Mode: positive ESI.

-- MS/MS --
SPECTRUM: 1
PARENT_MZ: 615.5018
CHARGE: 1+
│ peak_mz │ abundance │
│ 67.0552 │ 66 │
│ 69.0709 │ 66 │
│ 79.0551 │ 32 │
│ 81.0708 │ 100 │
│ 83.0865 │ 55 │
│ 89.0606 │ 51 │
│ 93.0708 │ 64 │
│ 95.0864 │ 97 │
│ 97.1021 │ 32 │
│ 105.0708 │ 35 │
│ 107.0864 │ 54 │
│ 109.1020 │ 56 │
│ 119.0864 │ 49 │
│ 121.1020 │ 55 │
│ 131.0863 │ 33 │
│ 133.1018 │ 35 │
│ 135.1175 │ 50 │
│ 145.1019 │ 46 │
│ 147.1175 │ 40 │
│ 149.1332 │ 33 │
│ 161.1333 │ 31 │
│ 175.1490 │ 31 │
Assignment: Small ions: 149.1332 C11H17+, 145.1019 C11H13+, 131.0863 C10H11+. tR 526 s.

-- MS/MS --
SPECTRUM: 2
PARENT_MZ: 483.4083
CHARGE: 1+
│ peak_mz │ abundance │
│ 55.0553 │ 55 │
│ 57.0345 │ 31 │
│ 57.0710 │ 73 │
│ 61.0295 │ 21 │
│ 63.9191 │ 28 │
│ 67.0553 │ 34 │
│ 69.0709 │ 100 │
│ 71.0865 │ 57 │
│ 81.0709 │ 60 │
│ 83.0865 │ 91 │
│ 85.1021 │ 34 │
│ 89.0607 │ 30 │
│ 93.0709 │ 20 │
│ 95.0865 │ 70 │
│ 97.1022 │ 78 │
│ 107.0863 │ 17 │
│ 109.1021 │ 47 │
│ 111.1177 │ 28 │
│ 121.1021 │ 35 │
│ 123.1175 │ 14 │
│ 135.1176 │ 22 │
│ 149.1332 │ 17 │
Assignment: Small ions: 149.1332 C11H17+. tR 512 s.

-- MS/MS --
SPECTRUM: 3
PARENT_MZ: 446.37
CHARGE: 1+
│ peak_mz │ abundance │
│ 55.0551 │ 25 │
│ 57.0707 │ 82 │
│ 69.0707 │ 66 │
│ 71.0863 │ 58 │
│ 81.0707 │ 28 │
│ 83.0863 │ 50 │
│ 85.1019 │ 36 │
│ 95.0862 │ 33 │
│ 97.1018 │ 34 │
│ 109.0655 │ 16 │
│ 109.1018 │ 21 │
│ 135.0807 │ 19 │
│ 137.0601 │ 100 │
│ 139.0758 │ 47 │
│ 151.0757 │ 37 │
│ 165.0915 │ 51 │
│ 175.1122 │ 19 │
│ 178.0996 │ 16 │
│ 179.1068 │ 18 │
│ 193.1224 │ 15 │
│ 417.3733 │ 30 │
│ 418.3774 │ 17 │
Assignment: Best ion formula, uncertain: C29H49O3+. The selected precursor is its M+1 isotope peak. tR 519 s.

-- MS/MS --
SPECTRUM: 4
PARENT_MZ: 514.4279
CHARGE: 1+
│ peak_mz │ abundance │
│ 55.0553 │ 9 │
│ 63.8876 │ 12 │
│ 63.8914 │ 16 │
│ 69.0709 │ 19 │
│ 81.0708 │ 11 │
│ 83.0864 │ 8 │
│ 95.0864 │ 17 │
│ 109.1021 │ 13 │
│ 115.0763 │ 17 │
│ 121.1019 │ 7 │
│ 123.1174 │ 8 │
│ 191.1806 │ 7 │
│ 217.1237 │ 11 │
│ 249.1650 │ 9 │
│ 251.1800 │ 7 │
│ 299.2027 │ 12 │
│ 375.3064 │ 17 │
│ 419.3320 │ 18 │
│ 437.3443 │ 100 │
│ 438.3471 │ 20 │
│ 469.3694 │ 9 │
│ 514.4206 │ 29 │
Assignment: No confident match or formula. tR 512 s.

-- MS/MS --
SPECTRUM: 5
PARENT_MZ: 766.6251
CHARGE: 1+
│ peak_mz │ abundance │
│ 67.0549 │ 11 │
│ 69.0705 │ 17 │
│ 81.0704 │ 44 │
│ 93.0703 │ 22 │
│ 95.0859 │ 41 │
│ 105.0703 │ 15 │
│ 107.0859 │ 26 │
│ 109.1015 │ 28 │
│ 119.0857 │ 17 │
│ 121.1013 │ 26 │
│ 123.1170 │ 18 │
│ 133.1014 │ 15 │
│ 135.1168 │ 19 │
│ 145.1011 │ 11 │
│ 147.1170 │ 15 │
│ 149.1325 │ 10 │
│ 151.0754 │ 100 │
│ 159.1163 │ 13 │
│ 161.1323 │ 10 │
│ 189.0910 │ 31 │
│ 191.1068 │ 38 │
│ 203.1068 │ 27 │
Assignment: Small ions: 161.1323 C12H17+, 149.1325 C11H17+, 145.1011 C11H13+, 119.0857 C9H11+, 109.1015 C8H13+, 107.0859 C8H11+, 105.0703 C8H9+, 95.0859 C7H11+, 93.0703 C7H9+, 81.0704 C6H9+, 69.0705 C5H9+, 67.0549 C5H7+. tR 524 s.

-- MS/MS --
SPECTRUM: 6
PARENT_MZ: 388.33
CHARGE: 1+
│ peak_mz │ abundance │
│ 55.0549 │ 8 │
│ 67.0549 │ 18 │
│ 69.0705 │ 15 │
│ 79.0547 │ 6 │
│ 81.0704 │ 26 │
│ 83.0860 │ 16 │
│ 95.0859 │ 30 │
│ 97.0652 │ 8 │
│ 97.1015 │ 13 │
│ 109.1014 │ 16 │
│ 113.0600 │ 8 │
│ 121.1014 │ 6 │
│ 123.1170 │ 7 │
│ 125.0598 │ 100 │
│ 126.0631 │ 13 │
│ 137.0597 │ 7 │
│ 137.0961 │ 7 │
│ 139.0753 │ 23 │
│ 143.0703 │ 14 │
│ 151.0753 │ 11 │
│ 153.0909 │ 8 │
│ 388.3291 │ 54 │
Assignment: Small ions: 143.0703 C7H11O3+, 137.0961 C9H13O+, 125.0598 C7H9O2+, 113.0600 C6H9O2+, 109.1014 C8H13+, 97.1015 C7H13+, 97.0652 C6H9O+, 95.0859 C7H11+, 83.0860 C6H11+, 81.0704 C6H9+, 79.0547 C6H7+, 69.0705 C5H9+, 67.0549 C5H7+. tR 517 s.

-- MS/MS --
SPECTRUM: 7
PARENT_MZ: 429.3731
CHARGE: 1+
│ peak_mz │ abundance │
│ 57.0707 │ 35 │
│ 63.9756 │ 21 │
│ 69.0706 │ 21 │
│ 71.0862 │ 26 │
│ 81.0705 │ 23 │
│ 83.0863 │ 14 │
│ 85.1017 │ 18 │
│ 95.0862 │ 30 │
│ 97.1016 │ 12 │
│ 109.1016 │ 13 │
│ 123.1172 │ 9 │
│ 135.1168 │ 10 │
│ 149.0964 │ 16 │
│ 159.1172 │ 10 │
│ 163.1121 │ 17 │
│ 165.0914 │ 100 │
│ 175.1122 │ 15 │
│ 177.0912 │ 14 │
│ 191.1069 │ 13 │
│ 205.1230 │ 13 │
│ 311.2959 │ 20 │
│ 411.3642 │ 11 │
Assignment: Small ions: 165.0914 C10H13O2+, 163.1121 C11H15O+, 159.1172 C12H15+, 149.0964 C10H13O+, 109.1016 C8H13+, 97.1016 C7H13+, 95.0862 C7H11+, 85.1017 C6H13+, 81.0705 C6H9+, 71.0862 C5H11+. tR 524 s.

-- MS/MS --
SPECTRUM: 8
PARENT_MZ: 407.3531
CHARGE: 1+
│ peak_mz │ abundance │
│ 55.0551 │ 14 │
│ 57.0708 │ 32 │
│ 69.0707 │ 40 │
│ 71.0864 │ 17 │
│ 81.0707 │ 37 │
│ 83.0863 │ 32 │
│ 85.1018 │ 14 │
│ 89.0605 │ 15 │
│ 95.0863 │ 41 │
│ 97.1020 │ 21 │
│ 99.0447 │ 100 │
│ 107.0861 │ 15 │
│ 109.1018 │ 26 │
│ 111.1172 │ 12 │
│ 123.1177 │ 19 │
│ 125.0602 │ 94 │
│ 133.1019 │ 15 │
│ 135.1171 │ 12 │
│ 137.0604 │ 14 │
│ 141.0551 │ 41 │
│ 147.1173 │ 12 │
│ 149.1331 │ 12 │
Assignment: Small ions: 149.1331 C11H17+, 141.0551 C7H9O3+, 137.0604 C8H9O2+, 125.0602 C7H9O2+, 111.1172 C8H15+, 109.1018 C8H13+, 107.0861 C8H11+, 99.0447 C5H7O2+, 85.1018 C6H13+. tR 524 s.

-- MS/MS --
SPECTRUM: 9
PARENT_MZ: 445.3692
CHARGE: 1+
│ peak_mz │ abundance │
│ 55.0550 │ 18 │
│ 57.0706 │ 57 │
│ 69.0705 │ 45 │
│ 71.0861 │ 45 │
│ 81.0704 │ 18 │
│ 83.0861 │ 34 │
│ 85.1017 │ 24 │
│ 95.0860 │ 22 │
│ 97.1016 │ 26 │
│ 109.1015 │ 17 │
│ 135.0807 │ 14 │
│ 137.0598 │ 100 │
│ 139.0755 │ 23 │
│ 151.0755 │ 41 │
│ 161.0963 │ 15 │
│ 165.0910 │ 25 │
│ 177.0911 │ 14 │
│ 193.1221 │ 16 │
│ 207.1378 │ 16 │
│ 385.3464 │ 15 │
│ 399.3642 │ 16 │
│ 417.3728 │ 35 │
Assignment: Small ions: 135.0807 C9H11O+, 109.1015 C8H13+, 97.1016 C7H13+, 95.0860 C7H11+, 85.1017 C6H13+, 83.0861 C6H11+, 81.0704 C6H9+, 71.0861 C5H11+, 69.0705 C5H9+. tR 518 s.

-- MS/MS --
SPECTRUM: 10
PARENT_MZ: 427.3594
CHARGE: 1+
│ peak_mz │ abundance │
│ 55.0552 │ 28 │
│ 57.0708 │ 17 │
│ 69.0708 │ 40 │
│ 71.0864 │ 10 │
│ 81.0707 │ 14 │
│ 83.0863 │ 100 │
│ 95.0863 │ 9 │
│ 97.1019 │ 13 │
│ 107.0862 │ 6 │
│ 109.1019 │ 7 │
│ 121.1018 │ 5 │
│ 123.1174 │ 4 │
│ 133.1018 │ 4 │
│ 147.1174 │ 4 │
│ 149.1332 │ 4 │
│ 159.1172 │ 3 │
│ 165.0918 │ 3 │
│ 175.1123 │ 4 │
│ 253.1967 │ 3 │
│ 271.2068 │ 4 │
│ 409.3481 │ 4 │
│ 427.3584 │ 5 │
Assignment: Small ions: 109.1019 C8H13+, 107.0862 C8H11+, 95.0863 C7H11+. tR 514 s.

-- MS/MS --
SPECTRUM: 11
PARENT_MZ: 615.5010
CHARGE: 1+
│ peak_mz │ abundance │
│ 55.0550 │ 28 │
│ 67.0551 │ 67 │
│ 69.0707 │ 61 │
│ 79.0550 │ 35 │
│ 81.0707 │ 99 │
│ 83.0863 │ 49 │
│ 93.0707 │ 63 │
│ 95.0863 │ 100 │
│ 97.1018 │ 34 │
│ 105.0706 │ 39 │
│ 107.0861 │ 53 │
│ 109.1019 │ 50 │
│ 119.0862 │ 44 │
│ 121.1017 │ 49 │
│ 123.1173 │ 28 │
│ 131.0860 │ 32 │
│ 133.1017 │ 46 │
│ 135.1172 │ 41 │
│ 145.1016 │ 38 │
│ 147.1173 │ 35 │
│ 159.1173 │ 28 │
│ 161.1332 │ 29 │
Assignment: Small ions: 161.1332 C12H17+, 159.1173 C12H15+, 145.1016 C11H13+, 131.0860 C10H11+, 119.0862 C9H11+, 109.1019 C8H13+, 107.0861 C8H11+, 105.0706 C8H9+, 97.1018 C7H13+, 95.0863 C7H11+. tR 527 s.

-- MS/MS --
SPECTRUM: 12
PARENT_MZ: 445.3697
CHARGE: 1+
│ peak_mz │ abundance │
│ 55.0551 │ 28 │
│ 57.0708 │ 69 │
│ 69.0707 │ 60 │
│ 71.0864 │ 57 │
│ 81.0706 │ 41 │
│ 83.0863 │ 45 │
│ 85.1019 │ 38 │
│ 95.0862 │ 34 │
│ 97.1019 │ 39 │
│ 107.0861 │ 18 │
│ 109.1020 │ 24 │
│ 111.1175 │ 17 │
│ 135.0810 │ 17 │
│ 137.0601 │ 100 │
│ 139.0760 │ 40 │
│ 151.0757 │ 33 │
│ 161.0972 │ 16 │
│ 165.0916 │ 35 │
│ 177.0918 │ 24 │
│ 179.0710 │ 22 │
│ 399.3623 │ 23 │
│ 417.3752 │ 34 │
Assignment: Small ions: 165.0916 C10H13O2+, 151.0757 C9H11O2+, 139.0760 C8H11O2+, 137.0601 C8H9O2+, 135.0810 C9H11O+, 111.1175 C8H15+, 107.0861 C8H11+, 97.1019 C7H13+, 95.0862 C7H11+, 85.1019 C6H13+, 81.0706 C6H9+. tR 527 s.

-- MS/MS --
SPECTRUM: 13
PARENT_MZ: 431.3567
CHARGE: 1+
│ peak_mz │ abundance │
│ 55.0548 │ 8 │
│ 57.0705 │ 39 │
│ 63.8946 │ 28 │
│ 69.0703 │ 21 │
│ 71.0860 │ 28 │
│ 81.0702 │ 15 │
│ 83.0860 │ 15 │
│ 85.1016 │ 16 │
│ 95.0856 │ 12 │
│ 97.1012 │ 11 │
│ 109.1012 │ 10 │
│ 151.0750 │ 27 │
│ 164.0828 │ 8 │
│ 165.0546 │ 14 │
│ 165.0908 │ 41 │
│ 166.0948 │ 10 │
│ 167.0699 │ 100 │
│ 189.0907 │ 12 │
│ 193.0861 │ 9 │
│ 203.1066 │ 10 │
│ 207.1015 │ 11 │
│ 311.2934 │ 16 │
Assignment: Small ions: 109.1012 C8H13+, 97.1012 C7H13+, 95.0856 C7H11+, 85.1016 C6H13+, 83.0860 C6H11+, 81.0702 C6H9+, 71.0860 C5H11+, 69.0703 C5H9+, 57.0705 C4H9+, 55.0548 C4H7+. tR 526 s.

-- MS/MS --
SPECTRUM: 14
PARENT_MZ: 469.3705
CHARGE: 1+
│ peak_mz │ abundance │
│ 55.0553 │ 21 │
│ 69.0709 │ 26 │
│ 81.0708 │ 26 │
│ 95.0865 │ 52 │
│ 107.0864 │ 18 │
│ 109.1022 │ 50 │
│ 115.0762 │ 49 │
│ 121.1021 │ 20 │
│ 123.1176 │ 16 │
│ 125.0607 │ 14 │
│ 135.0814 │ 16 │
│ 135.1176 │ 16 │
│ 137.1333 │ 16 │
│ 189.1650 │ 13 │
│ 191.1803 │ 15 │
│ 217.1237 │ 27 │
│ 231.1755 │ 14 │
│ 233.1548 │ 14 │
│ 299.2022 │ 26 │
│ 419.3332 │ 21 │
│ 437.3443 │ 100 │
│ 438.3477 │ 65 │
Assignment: Not annotated. tR 512 s.

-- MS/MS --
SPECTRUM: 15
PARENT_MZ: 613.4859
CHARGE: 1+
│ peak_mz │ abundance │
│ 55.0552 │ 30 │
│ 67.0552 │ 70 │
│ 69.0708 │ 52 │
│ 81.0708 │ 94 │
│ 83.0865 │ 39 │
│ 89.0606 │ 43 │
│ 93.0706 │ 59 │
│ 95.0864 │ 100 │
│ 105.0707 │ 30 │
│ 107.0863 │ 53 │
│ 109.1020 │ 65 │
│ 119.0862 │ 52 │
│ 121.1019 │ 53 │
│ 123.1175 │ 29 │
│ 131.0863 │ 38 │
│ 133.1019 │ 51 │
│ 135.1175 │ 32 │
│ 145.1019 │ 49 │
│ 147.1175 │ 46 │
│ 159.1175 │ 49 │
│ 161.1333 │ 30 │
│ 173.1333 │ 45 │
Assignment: Small ions: 173.1333 C13H17+, 159.1175 C12H15+, 145.1019 C11H13+, 119.0862 C9H11+. tR 513 s.

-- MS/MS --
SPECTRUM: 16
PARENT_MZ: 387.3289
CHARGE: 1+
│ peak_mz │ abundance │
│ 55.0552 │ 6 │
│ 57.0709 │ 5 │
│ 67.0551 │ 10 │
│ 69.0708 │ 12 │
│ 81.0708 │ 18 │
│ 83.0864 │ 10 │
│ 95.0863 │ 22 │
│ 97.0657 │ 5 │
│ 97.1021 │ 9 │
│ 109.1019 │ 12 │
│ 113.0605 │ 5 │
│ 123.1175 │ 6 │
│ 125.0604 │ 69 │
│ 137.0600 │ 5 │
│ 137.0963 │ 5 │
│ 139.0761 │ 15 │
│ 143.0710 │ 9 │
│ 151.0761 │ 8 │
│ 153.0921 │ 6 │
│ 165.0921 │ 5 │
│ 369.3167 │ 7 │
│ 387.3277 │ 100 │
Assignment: Small ions: 151.0761 C9H11O2+, 143.0710 C7H11O3+, 139.0761 C8H11O2+, 137.0963 C9H13O+, 137.0600 C8H9O2+, 125.0604 C7H9O2+, 113.0605 C6H9O2+, 109.1019 C8H13+. tR 513 s.

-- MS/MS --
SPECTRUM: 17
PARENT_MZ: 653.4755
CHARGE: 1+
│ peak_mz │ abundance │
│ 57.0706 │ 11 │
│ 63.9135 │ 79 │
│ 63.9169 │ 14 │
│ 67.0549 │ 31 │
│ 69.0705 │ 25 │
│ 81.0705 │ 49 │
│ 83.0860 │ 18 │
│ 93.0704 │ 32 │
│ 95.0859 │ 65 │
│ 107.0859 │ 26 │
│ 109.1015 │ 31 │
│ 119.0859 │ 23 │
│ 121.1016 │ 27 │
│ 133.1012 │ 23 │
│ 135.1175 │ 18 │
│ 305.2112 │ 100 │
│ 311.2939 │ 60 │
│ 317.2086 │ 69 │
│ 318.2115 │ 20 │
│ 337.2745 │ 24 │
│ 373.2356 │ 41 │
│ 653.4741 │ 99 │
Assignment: Small ions: 119.0859 C9H11+, 109.1015 C8H13+, 107.0859 C8H11+, 95.0859 C7H11+, 93.0704 C7H9+, 83.0860 C6H11+, 81.0705 C6H9+, 69.0705 C5H9+, 67.0549 C5H7+. tR 519 s.

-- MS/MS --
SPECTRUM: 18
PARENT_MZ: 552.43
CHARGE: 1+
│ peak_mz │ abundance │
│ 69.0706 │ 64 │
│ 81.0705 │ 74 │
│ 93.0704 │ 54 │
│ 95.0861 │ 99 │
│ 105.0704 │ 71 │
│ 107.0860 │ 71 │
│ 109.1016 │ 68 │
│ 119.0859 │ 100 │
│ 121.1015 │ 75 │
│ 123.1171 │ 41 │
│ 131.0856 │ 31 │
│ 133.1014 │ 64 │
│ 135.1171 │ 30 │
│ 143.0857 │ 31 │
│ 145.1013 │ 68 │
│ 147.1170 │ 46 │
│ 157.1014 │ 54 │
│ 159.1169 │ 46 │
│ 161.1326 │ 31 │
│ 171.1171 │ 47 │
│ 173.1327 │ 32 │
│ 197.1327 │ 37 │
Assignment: Small ions: 173.1327 C13H17+, 171.1171 C13H15+, 161.1326 C12H17+, 159.1169 C12H15+, 157.1014 C12H13+, 145.1013 C11H13+, 143.0857 C11H11+, 131.0856 C10H11+, 119.0859 C9H11+, 109.1016 C8H13+, 107.0860 C8H11+, 105.0704 C8H9+, 95.0861 C7H11+, 93.0704 C7H9+, 81.0705 C6H9+. tR 514 s.

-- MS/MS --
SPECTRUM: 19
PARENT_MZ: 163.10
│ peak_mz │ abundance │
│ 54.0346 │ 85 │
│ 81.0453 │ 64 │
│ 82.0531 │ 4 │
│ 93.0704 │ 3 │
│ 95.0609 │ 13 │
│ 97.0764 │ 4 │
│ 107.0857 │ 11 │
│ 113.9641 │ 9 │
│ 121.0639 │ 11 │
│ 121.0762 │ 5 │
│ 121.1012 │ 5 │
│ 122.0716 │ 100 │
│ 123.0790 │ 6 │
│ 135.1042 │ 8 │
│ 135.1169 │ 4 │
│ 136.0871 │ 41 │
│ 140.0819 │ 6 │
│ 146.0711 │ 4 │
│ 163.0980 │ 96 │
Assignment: Small ions: 122.0716 C6H8N3+, 107.0857 C8H11+, 95.0609 C5H7N2+, 81.0453 C4H5N2+. tR 515 s.

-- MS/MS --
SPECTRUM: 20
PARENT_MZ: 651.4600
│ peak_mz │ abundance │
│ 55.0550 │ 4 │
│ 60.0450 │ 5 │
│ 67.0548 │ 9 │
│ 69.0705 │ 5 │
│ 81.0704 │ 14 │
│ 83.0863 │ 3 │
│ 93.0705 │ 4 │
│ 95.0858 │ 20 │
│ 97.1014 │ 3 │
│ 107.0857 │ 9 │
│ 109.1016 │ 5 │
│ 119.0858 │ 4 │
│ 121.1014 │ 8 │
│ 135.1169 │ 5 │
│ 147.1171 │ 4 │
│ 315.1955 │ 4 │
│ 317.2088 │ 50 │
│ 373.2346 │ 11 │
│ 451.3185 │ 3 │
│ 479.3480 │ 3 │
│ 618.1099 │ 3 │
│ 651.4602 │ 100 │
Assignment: Small ions: 119.0858 C9H11+, 109.1016 C8H13+, 107.0857 C8H11+, 97.1014 C7H13+, 95.0858 C7H11+, 93.0705 C7H9+, 81.0704 C6H9+, 69.0705 C5H9+, 67.0548 C5H7+, 60.0450 C2H6NO+. tR 518 s.

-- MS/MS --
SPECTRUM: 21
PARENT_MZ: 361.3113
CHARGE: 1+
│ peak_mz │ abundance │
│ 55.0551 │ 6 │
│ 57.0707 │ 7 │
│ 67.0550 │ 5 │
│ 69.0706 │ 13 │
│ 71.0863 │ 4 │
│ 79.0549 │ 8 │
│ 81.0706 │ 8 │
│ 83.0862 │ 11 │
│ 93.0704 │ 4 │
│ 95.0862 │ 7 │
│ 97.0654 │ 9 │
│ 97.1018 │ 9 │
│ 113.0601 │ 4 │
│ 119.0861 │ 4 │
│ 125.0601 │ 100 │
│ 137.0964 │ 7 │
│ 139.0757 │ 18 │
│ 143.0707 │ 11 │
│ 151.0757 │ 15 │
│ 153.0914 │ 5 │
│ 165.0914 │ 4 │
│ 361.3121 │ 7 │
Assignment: Small ions: 151.0757 C9H11O2+, 143.0707 C7H11O3+, 139.0757 C8H11O2+, 137.0964 C9H13O+, 125.0601 C7H9O2+, 97.1018 C7H13+, 97.0654 C6H9O+, 95.0862 C7H11+, 83.0862 C6H11+, 81.0706 C6H9+, 79.0549 C6H7+. tR 518 s.

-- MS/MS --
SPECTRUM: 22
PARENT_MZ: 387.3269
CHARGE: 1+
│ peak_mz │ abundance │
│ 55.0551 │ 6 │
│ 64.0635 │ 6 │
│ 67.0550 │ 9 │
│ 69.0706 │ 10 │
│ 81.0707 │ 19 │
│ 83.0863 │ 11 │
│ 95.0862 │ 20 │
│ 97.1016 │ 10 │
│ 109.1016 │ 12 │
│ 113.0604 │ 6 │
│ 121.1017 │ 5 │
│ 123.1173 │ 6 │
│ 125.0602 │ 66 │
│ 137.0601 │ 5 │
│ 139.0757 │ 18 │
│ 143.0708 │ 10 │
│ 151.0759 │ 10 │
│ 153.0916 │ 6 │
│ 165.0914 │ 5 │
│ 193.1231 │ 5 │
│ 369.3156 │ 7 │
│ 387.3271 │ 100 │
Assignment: Small ions: 165.0914 C10H13O2+, 153.0916 C9H13O2+, 151.0759 C9H11O2+, 143.0708 C7H11O3+, 139.0757 C8H11O2+, 137.0601 C8H9O2+, 125.0602 C7H9O2+, 113.0604 C6H9O2+, 109.1016 C8H13+, 97.1016 C7H13+, 95.0862 C7H11+. tR 524 s.

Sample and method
Organism: Euphorbiaceae
MS platform: Q-Exactive Plus
Preparation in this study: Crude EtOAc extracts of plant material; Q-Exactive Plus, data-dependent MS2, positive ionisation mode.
Material: plant crude extract
Extract: ethyl acetate
Method: Q-Exactive Plus, ddMS2, positive mode
Setting: New Caledonia
Study: New Caledonian Euphorbiaceae part1
